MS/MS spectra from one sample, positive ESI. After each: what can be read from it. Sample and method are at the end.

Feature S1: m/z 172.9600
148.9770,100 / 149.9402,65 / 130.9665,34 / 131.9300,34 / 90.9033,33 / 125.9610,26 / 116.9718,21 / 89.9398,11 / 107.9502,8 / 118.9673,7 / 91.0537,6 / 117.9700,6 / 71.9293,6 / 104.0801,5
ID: Reads as inorganic or metal-containing ion. (p = 0.80). Observed at 440 s.

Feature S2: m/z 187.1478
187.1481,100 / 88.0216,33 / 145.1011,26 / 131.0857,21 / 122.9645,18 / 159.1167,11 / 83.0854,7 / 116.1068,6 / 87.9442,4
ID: Losses from the precursor: C2H4 to 159.1167, C3H6 to 145.1011, C4H8 to 131.0857. Fragments: 159.1167 C12H15+, 145.1011 C11H13+, 131.0857 C10H11+, 83.0854 C6H11+. Ion formula C14H19+; adduct and structure open. (p = 1.00). Observed at 406 s.

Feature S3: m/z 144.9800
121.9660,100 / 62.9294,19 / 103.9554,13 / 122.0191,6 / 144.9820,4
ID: Reads as inorganic or metal-containing ion. (p = 0.80). Observed at 420 s.

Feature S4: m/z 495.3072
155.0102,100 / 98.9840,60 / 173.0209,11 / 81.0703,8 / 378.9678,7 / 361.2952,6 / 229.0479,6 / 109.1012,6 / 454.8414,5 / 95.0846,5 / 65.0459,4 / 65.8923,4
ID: Fragments: 361.2952 C20H41O5+, 229.0479 C6H14O7P+, 173.0209 C3H10O6P+, 155.0102 C3H8O5P+, 98.9840 H4O4P+, 81.0703 C6H9+. C24H48O8P+; most likely C24H47O8P as [M+H]+. No structure assigned. (p = 0.97). Observed at 418 s.

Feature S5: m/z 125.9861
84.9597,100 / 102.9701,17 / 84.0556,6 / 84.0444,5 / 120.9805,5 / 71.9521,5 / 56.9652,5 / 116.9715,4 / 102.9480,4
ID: Probably not a sample metabolite as such: calcium adduct ion, CaC3H4NO2+. (p = 0.65). Observed at 430 s.

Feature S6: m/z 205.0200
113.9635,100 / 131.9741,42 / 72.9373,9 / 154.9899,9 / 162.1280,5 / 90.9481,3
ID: Reads as inorganic or metal-containing ion. (p = 0.80). Observed at 431 s.

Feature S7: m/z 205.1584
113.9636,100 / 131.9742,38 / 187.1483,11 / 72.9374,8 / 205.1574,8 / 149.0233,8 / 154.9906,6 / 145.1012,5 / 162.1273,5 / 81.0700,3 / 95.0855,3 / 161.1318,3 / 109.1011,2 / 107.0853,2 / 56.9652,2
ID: Losses from the precursor: H2O to 187.1483. Fragment formulas: 187.1483 C14H19+, 145.1012 C11H13+. Ion formula C14H21O+; adduct and structure open. Much of the strong signal is not assigned to this ion. Observed at 405 s.

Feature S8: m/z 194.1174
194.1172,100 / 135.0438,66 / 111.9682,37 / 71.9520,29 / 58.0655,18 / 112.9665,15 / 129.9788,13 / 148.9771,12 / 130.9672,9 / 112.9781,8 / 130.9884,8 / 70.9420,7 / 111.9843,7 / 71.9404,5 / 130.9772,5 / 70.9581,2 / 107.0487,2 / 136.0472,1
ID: Losses from the precursor: C3H9N to 135.0438. Assigned ions: 135.0438 C8H7O2+, 58.0655 C3H8N+. C11H16NO2+; most likely C11H16NO2 as [M]+. No structure assigned. Observed at 434 s.

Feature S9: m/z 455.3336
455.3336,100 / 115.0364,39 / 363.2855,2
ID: C24H48NaO6+; most likely C24H48O6 as [M+Na]+. No structure assigned. (p = 1.00). Observed at 417 s.

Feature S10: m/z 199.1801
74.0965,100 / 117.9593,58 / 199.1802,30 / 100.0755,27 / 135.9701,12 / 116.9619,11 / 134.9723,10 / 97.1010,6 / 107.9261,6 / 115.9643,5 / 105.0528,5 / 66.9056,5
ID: C11H23N2O+; most likely C11H22N2O as [M+H]+. No structure assigned. Class: Organic carbonic acids and derivatives. (p = 0.76). Observed at 433 s.
Possible structures for C11H22N2O [M+H]+ (probability): 3-cyclohexyl-1,1-diethylurea, CCN(CC)C(=O)NC1CCCCC1 0.49; none of these 0.51

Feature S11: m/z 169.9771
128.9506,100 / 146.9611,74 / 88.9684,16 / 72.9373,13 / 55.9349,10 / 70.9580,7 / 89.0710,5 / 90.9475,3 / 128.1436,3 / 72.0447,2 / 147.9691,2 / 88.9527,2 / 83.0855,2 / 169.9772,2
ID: Reads as inorganic or metal-containing ion. (p = 0.80). Observed at 407 s.

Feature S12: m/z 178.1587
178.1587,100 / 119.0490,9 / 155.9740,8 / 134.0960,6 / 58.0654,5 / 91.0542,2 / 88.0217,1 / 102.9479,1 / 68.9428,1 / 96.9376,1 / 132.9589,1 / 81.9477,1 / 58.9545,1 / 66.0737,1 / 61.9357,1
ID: Main product ions: 134.0960 C9H12N+, 58.0654 C3H8N+. Best ion formula, uncertain: C12H20N+. Observed at 434 s.

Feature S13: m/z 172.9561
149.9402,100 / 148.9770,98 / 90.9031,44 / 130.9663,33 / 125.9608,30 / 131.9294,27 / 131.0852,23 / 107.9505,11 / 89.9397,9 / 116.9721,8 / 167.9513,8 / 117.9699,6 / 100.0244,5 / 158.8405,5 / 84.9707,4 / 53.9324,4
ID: Reads as inorganic or metal-containing ion. (p = 0.80). Observed at 418 s.

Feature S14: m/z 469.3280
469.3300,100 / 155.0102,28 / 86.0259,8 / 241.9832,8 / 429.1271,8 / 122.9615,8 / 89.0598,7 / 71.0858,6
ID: Small ions: 89.0598 C4H9O2+, 71.0858 C5H11+. Possible markers: 89.0598 (polyethylene glycol unit). No confident formula. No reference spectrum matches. Observed at 424 s.

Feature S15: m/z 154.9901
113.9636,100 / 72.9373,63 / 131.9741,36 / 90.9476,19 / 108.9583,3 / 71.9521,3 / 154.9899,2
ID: Reads as inorganic or metal-containing ion. (p = 0.80). Observed at 438 s.

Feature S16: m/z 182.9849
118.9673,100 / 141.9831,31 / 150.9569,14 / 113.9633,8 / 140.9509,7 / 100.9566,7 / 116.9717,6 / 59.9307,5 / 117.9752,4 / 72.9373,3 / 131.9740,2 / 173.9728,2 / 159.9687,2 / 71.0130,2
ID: Reads as inorganic or metal-containing ion. (p = 0.80). Observed at 414 s.

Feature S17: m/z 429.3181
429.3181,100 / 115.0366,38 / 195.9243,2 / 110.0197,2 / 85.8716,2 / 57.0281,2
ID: Best ion formula, uncertain: C22H46NaO6+. (p = 0.89). Observed at 409 s.

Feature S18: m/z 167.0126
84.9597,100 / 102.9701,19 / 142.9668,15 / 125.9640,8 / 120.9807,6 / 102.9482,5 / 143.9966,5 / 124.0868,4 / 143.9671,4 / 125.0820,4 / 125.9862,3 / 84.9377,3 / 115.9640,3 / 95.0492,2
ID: Reads as inorganic or metal-containing ion. (p = 0.80). Observed at 420 s.

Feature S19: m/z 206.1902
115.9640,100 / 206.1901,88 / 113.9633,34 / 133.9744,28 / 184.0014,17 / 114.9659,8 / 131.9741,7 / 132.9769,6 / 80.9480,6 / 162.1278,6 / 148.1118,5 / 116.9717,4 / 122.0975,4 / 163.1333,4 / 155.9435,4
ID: Best ion formula, uncertain: C14H24N+. Another ion of the same compound would help confirm this. Much of the strong signal is not assigned to this ion. Observed at 433 s.

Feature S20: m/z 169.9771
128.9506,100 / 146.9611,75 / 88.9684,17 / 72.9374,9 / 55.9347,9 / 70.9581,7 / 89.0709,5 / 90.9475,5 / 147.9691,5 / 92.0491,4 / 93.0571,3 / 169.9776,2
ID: Reads as inorganic or metal-containing ion. (p = 0.80). Observed at 430 s.

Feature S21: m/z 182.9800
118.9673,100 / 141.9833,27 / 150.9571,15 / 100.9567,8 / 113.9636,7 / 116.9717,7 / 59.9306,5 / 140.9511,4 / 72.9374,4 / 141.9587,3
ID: Reads as inorganic or metal-containing ion. (p = 0.80). Observed at 445 s.

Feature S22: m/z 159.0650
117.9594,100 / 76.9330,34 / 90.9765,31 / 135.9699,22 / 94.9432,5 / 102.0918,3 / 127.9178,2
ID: Reads as inorganic or metal-containing ion. (p = 0.80). Observed at 428 s.

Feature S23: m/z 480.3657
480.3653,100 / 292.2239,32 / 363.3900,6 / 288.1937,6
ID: Best ion formula, uncertain: C26H51NNaO5+. (p = 0.90). Observed at 442 s.

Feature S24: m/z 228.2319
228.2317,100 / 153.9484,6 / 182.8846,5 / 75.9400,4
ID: Ion formula C14H30NO+; adduct and structure open. A better scan would help confirm this. Observed at 409 s.

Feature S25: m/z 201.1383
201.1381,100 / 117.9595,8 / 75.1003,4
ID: Ion formula C13H17N2+; adduct and structure open. A better scan would help confirm this. Observed at 431 s.

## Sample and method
Sample origin: Rattus
MS platform: Q Exactive
Preparation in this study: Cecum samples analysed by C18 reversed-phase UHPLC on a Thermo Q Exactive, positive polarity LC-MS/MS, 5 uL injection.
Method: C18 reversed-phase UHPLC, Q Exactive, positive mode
Material: cecum
Dataset: SEED - Rat Cecum
Tags: SEED, CMI, rat, cecum
MassIVE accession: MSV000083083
